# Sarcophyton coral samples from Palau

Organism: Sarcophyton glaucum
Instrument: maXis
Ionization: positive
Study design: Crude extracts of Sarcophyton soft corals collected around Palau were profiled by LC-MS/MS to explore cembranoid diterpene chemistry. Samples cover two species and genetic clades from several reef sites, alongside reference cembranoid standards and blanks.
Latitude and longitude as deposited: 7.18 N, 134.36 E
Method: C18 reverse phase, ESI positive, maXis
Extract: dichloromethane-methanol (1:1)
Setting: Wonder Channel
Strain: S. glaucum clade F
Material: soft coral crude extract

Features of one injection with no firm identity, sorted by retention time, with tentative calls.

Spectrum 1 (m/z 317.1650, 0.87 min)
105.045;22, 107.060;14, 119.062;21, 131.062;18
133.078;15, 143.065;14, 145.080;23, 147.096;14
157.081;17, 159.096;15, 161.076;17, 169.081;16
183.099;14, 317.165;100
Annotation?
Low-mass fragments fit 107.060 C6H7N2+, 105.045 C6H5N2+.

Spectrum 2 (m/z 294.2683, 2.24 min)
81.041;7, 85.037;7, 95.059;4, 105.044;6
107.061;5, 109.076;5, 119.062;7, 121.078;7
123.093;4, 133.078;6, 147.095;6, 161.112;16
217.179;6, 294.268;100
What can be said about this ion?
Not annotated.

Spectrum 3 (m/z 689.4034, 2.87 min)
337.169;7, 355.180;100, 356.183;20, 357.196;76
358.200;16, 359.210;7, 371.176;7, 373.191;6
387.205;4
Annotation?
Tentative formulas, best first: C37H57N2O10+ (93% of fragment height).

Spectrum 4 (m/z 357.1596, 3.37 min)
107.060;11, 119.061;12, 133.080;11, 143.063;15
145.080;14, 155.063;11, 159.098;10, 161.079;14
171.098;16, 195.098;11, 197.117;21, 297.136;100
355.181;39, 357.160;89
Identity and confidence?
Low-mass fragments fit 119.061 C7H7N2+, 107.060 C6H7N2+.

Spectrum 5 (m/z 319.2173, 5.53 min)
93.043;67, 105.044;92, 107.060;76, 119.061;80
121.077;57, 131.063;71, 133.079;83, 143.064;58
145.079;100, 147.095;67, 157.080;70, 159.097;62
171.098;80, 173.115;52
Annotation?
Low-mass fragments fit 107.060 C6H7N2+.

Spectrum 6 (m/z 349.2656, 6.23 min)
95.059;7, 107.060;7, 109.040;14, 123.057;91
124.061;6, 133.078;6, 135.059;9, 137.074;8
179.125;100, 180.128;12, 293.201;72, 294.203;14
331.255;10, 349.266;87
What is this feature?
Neutral losses: H2O to 331.255. Low-mass fragments fit 109.040 C5H5N2O+, 107.060 C6H7N2+.

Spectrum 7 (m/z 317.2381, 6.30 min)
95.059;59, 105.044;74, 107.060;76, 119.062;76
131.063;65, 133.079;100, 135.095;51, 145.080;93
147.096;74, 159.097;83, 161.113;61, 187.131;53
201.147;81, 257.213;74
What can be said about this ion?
Low-mass fragments fit 107.060 C6H7N2+, 105.044 C6H5N2+.

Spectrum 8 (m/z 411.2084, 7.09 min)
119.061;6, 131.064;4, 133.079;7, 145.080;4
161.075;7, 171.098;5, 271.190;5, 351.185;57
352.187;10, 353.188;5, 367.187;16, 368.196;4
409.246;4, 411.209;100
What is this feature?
Tentative composition C24H28FN2O3+.

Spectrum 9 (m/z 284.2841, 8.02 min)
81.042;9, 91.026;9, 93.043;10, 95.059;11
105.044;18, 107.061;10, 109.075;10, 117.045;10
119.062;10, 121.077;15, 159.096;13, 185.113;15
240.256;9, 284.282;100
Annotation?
Not annotated.

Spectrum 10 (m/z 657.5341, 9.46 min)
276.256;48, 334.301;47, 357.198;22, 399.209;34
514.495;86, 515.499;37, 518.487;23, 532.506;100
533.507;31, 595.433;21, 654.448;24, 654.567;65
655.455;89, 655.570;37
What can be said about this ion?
No annotation.

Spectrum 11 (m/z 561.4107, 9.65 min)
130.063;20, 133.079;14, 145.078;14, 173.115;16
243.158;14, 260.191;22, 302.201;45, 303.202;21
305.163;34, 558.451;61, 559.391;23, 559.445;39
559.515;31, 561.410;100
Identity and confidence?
No confident match or formula.

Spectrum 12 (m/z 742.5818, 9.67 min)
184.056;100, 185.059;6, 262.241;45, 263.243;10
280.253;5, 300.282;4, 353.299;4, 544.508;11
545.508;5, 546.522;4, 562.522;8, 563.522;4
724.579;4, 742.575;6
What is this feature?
Composition C42H80NO9+; not identified further. This scan alone may not settle the call. Much of the strong signal is not assigned to this ion.

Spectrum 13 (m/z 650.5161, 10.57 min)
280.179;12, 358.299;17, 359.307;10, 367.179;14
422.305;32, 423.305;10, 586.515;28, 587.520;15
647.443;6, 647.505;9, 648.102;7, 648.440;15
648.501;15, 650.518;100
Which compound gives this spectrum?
Unknown.

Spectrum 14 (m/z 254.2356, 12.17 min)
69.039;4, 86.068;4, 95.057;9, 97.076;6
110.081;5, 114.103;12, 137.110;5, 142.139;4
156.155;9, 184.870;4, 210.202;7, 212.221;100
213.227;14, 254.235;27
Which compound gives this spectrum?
Low-mass fragments fit 114.103 C5H12N3+, 97.076 C5H9N2+.
